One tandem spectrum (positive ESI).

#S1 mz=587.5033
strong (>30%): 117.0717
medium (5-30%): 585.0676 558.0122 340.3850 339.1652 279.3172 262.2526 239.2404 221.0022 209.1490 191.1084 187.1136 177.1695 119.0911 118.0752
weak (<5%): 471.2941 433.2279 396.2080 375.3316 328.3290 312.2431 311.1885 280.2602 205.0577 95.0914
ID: Ion formula probably C38H67O4+. This scan alone may not settle the call. Much of the strong signal is not assigned to this ion. tR 9.3 min.

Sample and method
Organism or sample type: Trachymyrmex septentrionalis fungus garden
Mass spectrometer: maXis
Study design: Fungus gardens of the fungus-growing ant Trachymyrmex septentrionalis were treated with Trichoderma sp. JKS1884 or PBS control or left untreated (dry), with or without ants. Fungus garden and ant extracts were sampled at day 0, 2 and 4 to follow metabolite changes during colonization.
Run details: material: fungus garden; extract: dichloromethane:methanol 2:1; treatment: Trichoderma sp. JKS1884; time: day 0
Data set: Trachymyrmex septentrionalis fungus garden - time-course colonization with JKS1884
